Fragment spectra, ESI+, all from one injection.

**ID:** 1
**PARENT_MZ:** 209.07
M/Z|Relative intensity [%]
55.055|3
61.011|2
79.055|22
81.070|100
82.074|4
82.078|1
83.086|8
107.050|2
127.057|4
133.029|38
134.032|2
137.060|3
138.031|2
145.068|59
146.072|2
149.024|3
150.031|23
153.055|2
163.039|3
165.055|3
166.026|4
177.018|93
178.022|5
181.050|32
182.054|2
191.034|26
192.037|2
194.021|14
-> Small ions: 79.055 C6H7+. tR 60 s.

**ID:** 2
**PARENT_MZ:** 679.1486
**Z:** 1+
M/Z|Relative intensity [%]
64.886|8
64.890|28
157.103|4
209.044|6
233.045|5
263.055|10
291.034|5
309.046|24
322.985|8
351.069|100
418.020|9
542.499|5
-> Not annotated. tR 61 s.

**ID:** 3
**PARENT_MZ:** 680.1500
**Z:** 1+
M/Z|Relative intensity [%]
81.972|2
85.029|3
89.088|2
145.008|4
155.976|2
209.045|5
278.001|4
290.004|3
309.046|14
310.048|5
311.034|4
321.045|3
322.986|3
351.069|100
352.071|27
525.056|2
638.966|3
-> Best ion formula, uncertain: C28H32NaO18+. What was isolated is the M+1 isotope of that ion. tR 65 s.

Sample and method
Organism or sample type: Euphorbiaceae
Mass spectrometer: Q-Exactive Plus
Study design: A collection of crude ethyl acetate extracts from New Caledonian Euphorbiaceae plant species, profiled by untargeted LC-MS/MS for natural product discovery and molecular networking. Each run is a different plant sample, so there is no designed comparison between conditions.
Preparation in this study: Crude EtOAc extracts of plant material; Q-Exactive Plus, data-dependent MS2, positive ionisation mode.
Method: Q-Exactive Plus, ddMS2, positive mode
Extract: ethyl acetate
Material: plant crude extract
Setting: New Caledonia
Title: New Caledonian Euphorbiaceae part1
Tags: euphorbiaceae, new-caledonia
